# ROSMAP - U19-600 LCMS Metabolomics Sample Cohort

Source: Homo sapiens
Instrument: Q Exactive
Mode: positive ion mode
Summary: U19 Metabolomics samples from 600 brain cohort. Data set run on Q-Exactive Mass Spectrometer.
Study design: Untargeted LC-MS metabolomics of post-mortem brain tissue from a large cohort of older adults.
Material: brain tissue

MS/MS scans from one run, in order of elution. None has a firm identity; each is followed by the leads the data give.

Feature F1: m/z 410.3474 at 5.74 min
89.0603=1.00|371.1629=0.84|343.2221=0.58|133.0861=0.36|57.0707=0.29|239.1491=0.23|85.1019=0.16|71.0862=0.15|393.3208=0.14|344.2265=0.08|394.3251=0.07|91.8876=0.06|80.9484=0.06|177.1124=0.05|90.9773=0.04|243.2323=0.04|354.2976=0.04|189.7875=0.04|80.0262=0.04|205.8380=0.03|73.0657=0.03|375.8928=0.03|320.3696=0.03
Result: [M+NH4]+ of C21H44O6; a weak lead is 2-[2-[2-[2-(2-undecoxyethoxy)ethoxy]ethoxy]ethoxy]ethanol, CCCCCCCCCCCOCCOCCOCCOCCOCCO or something close to it. Likely class: Organooxygen compounds. Confidence 0.61.
Peaks:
57.0707: C4H9+
71.0862: C5H11+
85.1019: C6H13+
239.1491: C10H23O6+
393.3208: C21H45O6+ loss of NH3
Possible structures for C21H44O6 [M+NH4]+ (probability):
2-[2-[2-[2-(2-undecoxyethoxy)ethoxy]ethoxy]ethoxy]ethanol, CCCCCCCCCCCOCCOCCOCCOCCOCCO, p=0.61
other, p=0.39

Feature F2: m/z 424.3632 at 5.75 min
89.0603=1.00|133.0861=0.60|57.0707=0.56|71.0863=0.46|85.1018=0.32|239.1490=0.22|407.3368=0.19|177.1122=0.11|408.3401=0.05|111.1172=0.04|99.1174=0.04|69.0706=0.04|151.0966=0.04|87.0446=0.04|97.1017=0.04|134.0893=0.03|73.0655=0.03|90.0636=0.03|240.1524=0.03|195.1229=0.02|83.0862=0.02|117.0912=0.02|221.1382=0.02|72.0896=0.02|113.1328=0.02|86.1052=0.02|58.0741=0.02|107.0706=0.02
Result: [M+NH4]+ of C22H46O6; a weak lead is Laureth-5, CCCCCCCCCCCCOCCOCCOCCOCCOCCO or something close to it. Confidence 0.69.
Peaks:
57.0707: C4H9+
69.0706: C5H9+
71.0863: C5H11+
85.1018: C6H13+
99.1174: C7H15+
111.1172: C8H15+
151.0966: C6H15O4+
239.1490: C10H23O6+
407.3368: C22H47O6+ loss of NH3
Possible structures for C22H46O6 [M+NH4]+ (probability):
Laureth-5, CCCCCCCCCCCCOCCOCCOCCOCCOCCO, p=0.69
CCCCCC(C)CCCCCOCCOCCOCCOCCOCCO, p=0.07
CCCCCCCCC(C)CCOCCOCCOCCOCCOCCO, p=0.06
CCCCCCC(C)CCCCOCCOCCOCCOCCOCCO, p=0.03
other, p=0.15

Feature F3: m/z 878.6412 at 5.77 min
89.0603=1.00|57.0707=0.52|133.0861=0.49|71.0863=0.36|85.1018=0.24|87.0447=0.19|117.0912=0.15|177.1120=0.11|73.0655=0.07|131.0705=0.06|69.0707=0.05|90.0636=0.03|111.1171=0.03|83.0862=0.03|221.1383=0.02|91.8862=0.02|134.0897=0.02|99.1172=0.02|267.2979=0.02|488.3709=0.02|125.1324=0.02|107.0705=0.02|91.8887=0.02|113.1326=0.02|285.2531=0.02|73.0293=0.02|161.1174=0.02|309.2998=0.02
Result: [M+NH4]+ of C43H88O16; a weak lead is CCCCCCCCCCCCCOCCOCCOCCOCCOCCOCCOCCOCCOCCOCCOCCOCCOCCOCCOCCO or something close to it. Confidence 0.51.
Peaks:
57.0707: C4H9+
69.0707: C5H9+
71.0863: C5H11+
73.0655: C4H9O+
85.1018: C6H13+
87.0447: C4H7O2+
89.0603: C4H9O2+
117.0912: C6H13O2+
131.0705: C6H11O3+
133.0861: C6H13O3+
177.1120: C8H17O4+
Possible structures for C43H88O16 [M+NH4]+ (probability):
CCCCCCCCCCCCCOCCOCCOCCOCCOCCOCCOCCOCCOCCOCCOCCOCCOCCOCCOCCO, p=0.28
CC(C)CCCCCCCCCCOCCOCCOCCOCCOCCOCCOCCOCCOCCOCCOCCOCCOCCOCCOCCO, p=0.07
other, p=0.65

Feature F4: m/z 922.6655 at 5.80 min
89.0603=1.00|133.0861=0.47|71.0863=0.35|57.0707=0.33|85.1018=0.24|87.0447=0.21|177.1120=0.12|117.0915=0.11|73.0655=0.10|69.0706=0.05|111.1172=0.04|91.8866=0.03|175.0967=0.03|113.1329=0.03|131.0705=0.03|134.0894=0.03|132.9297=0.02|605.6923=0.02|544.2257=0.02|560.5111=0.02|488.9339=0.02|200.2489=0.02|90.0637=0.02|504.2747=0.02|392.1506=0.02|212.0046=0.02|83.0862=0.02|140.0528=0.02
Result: [M+NH4]+ of C45H92O17; a weak lead is CCCCCCCCCCCCCOCCOCCOCCOCCOCCOCCOCCOCCOCCOCCOCCOCCOCCOCCOCCOCCO or something close to it. Confidence 0.51.
Peaks:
57.0707: C4H9+
69.0706: C5H9+
71.0863: C5H11+
73.0655: C4H9O+
85.1018: C6H13+
87.0447: C4H7O2+
89.0603: C4H9O2+
117.0915: C6H13O2+
133.0861: C6H13O3+
177.1120: C8H17O4+
Possible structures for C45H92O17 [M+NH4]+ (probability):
CCCCCCCCCCCCCOCCOCCOCCOCCOCCOCCOCCOCCOCCOCCOCCOCCOCCOCCOCCOCCO, p=0.33
CC(C)CCCCCCCCCCOCCOCCOCCOCCOCCOCCOCCOCCOCCOCCOCCOCCOCCOCCOCCOCCO, p=0.09
other, p=0.58

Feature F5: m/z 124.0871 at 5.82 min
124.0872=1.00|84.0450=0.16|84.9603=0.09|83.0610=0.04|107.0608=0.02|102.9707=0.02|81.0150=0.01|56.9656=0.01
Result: Ion formula probably C6H10N3+.

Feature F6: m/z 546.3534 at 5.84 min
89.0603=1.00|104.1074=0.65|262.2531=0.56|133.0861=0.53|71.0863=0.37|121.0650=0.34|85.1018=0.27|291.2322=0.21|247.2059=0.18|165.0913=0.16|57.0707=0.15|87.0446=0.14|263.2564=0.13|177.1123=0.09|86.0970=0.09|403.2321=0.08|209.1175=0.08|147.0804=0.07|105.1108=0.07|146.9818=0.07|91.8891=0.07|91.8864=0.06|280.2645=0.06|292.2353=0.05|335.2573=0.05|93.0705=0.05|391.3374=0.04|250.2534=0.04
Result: Tentatively the lipid LPC 18:0 (C26H54NO7P, [M+Na]+). Confidence 0.61.
Peaks:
57.0707: C4H9+
71.0863: C5H11+
85.1018: C6H13+
86.0970: C5H12N+
87.0446: C4H7O2+
93.0705: C7H9+
104.1074: C5H14NO+
121.0650: C8H9O+
146.9818: C2H5NaO4P+
147.0804: C10H11O+
165.0913: C10H13O2+
209.1175: C12H17O3+
247.2059: C17H27O+
262.2531: C18H32N+
280.2645: C18H34NO+
291.2322: C19H31O2+
335.2573: C19H36NaO3+

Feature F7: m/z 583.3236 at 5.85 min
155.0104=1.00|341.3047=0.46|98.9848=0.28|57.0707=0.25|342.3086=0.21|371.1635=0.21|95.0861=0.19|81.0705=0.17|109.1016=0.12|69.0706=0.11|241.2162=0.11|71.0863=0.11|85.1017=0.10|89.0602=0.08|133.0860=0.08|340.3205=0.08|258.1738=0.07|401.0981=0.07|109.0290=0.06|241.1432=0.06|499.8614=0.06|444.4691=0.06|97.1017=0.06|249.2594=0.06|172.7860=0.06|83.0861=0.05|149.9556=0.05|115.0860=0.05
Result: Probably LPI 18:0, C27H53O12P, as [M+H-H2O]+. Confidence 0.78.
Peaks:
57.0707: C4H9+
69.0706: C5H9+
71.0863: C5H11+
81.0705: C6H9+
83.0861: C6H11+
85.1017: C6H13+
89.0602: C4H9O2+
95.0861: C7H11+
97.1017: C7H13+
98.9848: H4O4P+
109.0290: C6H5O2+
109.1016: C8H13+
133.0860: C6H13O3+
155.0104: C3H8O5P+
241.1432: C13H21O4+
241.2162: C15H29O2+
341.3047: C21H41O3+

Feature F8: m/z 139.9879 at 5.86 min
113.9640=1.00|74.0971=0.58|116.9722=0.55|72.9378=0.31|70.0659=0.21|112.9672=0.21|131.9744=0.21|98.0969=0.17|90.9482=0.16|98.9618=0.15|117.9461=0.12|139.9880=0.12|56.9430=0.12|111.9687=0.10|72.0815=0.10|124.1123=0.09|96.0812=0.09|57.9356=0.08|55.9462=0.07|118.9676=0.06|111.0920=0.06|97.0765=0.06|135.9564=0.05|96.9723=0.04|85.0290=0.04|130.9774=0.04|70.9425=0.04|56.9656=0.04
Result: Reads as inorganic or metal-containing ion. This scan alone may not settle the call. Confidence 0.78.

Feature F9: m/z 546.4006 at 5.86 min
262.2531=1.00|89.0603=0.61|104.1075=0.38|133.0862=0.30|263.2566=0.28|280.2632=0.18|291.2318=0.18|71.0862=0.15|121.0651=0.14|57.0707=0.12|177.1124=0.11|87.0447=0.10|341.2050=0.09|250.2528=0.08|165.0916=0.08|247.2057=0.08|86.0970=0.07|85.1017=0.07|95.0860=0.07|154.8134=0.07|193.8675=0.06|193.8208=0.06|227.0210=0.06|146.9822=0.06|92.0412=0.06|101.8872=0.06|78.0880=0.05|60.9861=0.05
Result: Ion formula probably C29H56NO8+. Confidence 0.86.
Peaks:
57.0707: C4H9+
71.0862: C5H11+
85.1017: C6H13+
87.0447: C4H7O2+
95.0860: C7H11+
121.0651: C8H9O+
165.0916: C10H13O2+
247.2057: C17H27O+
250.2528: C17H32N+
262.2531: C18H32N+
280.2632: C18H34NO+
291.2318: C19H31O2+

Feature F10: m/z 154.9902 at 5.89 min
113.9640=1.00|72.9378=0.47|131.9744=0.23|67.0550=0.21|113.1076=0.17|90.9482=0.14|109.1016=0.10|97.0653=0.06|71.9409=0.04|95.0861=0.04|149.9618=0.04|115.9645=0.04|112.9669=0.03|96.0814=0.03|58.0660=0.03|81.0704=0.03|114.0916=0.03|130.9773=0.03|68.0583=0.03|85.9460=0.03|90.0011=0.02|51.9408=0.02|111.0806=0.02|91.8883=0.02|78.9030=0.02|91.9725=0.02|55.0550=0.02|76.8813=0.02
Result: Reads as iron adduct ion (FeC4H7N2O+). Confidence 0.94.

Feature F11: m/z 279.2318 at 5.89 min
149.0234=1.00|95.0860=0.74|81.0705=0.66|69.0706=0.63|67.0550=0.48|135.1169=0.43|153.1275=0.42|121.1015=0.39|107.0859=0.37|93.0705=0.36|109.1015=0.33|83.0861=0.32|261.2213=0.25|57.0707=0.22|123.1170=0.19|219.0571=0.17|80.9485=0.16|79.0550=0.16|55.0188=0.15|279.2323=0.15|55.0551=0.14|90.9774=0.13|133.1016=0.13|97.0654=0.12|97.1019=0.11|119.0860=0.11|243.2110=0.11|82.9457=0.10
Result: The ion is C18H31O2+. Likely class: Fatty Acyls. Confidence 1.00.
Peaks:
55.0188: C3H3O+
55.0551: C4H7+
57.0707: C4H9+
67.0550: C5H7+
69.0706: C5H9+
79.0550: C6H7+
81.0705: C6H9+
83.0861: C6H11+
93.0705: C7H9+
95.0860: C7H11+
97.0654: C6H9O+
97.1019: C7H13+
107.0859: C8H11+
109.1015: C8H13+
119.0860: C9H11+
121.1015: C9H13+
123.1170: C9H15+
133.1016: C10H13+
135.1169: C10H15+
153.1275: C10H17O+
243.2110: C18H27+ loss of 2 H2O
261.2213: C18H29O+ loss of H2O
279.2323: precursor

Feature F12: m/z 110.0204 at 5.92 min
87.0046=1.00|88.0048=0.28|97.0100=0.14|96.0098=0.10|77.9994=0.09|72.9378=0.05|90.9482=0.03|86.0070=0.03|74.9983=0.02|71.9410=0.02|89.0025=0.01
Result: Reads as magnesium adduct ion (MgC2H4N3O+). This scan alone may not settle the call. Confidence 0.89.

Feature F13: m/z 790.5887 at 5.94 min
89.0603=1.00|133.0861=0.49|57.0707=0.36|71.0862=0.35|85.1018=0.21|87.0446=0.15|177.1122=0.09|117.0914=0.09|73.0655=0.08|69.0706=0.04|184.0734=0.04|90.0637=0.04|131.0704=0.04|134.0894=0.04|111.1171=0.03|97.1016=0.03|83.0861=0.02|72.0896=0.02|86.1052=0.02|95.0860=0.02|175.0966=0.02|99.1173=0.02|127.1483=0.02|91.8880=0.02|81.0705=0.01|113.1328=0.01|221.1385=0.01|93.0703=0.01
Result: Likely formula C39H80O14 ([M+NH4]+, ion C39H84NO14+). Confidence 0.90.
Peaks:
57.0707: C4H9+
69.0706: C5H9+
71.0862: C5H11+
73.0655: C4H9O+
85.1018: C6H13+
87.0446: C4H7O2+
89.0603: C4H9O2+
117.0914: C6H13O2+
133.0861: C6H13O3+
177.1122: C8H17O4+
Possible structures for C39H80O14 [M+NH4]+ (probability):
CCCCCCCCCCCCCOCCOCCOCCOCCOCCOCCOCCOCCOCCOCCOCCOCCOCCO, p=0.26
CC(C)CCCCCCCCCCOCCOCCOCCOCCOCCOCCOCCOCCOCCOCCOCCOCCOCCO, p=0.05
other, p=0.69

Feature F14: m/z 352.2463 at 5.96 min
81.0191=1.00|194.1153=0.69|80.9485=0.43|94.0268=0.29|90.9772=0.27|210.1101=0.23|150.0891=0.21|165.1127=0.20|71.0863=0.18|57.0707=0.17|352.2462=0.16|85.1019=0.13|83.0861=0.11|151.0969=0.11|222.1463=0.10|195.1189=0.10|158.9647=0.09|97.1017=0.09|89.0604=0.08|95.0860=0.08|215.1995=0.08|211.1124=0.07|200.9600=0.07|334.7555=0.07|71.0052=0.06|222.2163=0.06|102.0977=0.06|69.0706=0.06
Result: Likely formula C18H35NO4 ([M+Na]+, ion C18H35NNaO4+). Confidence 0.73.
Peaks:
57.0707: C4H9+
69.0706: C5H9+
71.0863: C5H11+
81.0191: CH5O4+
83.0861: C6H11+
85.1019: C6H13+
94.0268: C3H5NNaO+
95.0860: C7H11+
97.1017: C7H13+
150.0891: C7H13NNaO+
151.0969: C6H15O4+
165.1127: C7H17O4+
194.1153: C9H17NNaO2+
210.1101: C9H17NNaO3+
222.1463: C11H21NNaO2+
352.2462: precursor
Possible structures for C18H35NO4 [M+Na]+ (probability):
CCCCCCCCC1OOC(CCCCCCCC(N)=O)O1 (in silico), p=0.18
other, p=0.82

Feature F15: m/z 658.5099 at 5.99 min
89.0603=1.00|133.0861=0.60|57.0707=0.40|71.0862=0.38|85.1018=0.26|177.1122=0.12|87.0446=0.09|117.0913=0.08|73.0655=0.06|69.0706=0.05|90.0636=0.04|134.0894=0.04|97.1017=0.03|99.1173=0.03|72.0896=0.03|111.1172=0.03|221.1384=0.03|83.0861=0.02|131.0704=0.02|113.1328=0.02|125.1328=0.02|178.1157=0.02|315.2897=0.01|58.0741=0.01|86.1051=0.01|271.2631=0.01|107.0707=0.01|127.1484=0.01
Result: [M+NH4]+ of C33H68O11; a weak lead is C13-Alcohol-10-ethoxylate, CCCCCCCCCCCCCOCCOCCOCCOCCOCCOCCOCCOCCOCCOCCO or something close to it. Confidence 0.53.
Peaks:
57.0707: C4H9+
69.0706: C5H9+
71.0862: C5H11+
73.0655: C4H9O+
85.1018: C6H13+
87.0446: C4H7O2+
89.0603: C4H9O2+
117.0913: C6H13O2+
133.0861: C6H13O3+
177.1122: C8H17O4+
Possible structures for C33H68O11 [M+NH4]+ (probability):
C13-Alcohol-10-ethoxylate, CCCCCCCCCCCCCOCCOCCOCCOCCOCCOCCOCCOCCOCCOCCO, p=0.38
CC(C)CCCCCCCCCCOCCOCCOCCOCCOCCOCCOCCOCCOCCOCCO, p=0.04
other, p=0.58

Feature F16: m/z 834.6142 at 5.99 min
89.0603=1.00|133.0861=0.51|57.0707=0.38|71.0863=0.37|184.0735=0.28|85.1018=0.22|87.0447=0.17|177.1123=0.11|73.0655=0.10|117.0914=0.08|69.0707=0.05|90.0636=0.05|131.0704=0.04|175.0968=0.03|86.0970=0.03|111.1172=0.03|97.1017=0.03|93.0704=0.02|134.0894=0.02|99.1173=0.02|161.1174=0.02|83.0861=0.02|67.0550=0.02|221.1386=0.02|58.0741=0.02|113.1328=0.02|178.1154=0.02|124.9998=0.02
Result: Likely formula C41H84O15 ([M+NH4]+, ion C41H88NO15+). Confidence 0.82.
Peaks:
57.0707: C4H9+
69.0707: C5H9+
71.0863: C5H11+
73.0655: C4H9O+
85.1018: C6H13+
87.0447: C4H7O2+
89.0603: C4H9O2+
117.0914: C6H13O2+
133.0861: C6H13O3+
177.1123: C8H17O4+
184.0735: C9H12O4+•
Possible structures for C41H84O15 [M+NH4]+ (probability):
CCCCCCCCCCCCCOCCOCCOCCOCCOCCOCCOCCOCCOCCOCCOCCOCCOCCOCCO, p=0.28
CC(C)CCCCCCCCCCOCCOCCOCCOCCOCCOCCOCCOCCOCCOCCOCCOCCOCCOCCO, p=0.06
other, p=0.66

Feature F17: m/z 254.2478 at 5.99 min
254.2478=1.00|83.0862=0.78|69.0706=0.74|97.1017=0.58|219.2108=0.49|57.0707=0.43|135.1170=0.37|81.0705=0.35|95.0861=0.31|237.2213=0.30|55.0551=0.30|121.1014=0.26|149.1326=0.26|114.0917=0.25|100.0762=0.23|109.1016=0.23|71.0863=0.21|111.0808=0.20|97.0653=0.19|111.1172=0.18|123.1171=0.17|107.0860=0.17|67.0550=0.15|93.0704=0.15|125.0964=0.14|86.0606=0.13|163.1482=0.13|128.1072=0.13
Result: Likely formula C16H31NO ([M+H]+, ion C16H32NO+). Likely class: Fatty Acyls. Confidence 0.75.
Peaks:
55.0551: C4H7+
57.0707: C4H9+
67.0550: C5H7+
69.0706: C5H9+
71.0863: C5H11+
81.0705: C6H9+
83.0862: C6H11+
86.0606: C4H8NO+
93.0704: C7H9+
95.0861: C7H11+
97.0653: C6H9O+
97.1017: C7H13+
100.0762: C5H10NO+
107.0860: C8H11+
109.1016: C8H13+
111.0808: C7H11O+
111.1172: C8H15+
114.0917: C6H12NO+
121.1014: C9H13+
123.1171: C9H15+
125.0964: C8H13O+
128.1072: C7H14NO+
135.1170: C10H15+
219.2108: C16H27+ loss of H2O + NH3
237.2213: C16H29O+ loss of NH3
254.2478: precursor

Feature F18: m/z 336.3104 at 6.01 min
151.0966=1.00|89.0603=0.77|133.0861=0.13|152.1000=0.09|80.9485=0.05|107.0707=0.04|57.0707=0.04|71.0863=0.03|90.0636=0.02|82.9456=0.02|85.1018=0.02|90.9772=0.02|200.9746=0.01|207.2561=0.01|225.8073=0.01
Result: [M+NH4]+ of C18H38O4; probably Triethylene Glycol Monododecyl Ether, CCCCCCCCCCCCOCCOCCOCCO or a near isomer. Confidence 0.78.
Peaks:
107.0707: C4H11O3+
151.0966: C6H15O4+
Possible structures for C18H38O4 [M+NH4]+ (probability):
Triethylene Glycol Monododecyl Ether, CCCCCCCCCCCCOCCOCCOCCO, p=0.78
2-[2-(2-dodecan-2-yloxyethoxy)ethoxy]ethanol, CCCCCCCCCCC(C)OCCOCCOCCO, p=0.05
2-[2-(2-dodecan-3-yloxyethoxy)ethoxy]ethanol, CCCCCCCCCC(CC)OCCOCCOCCO, p=0.04
other, p=0.13

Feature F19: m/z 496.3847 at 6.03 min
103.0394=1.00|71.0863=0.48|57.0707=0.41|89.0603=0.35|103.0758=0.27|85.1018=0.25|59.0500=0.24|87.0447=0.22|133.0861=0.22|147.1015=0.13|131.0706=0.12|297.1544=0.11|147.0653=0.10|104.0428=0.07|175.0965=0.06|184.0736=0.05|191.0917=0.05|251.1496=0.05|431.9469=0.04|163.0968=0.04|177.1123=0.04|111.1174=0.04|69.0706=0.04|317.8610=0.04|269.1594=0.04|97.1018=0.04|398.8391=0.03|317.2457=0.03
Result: [M+NH4]+ of C25H50O8; a weak lead is CCCCCCCCCCCCCOCCOCCOCCOCCOCCOCC(=O)O or something close to it. Likely class: Carboxylic acids and derivatives. Confidence 0.59.
Peaks:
57.0707: C4H9+
59.0500: C3H7O+
71.0863: C5H11+
85.1018: C6H13+
87.0447: C4H7O2+
89.0603: C4H9O2+
103.0394: C4H7O3+
103.0758: C5H11O2+
111.1174: C8H15+
131.0706: C6H11O3+
133.0861: C6H13O3+
147.0653: C6H11O4+
147.1015: C7H15O3+
163.0968: C7H15O4+
175.0965: C8H15O4+
177.1123: C8H17O4+
191.0917: C8H15O5+
251.1496: C11H23O6+
297.1544: C12H25O8+
Possible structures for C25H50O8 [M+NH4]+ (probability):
CCCCCCCCCCCCCOCCOCCOCCOCCOCCOCC(=O)O, p=0.59
other, p=0.41
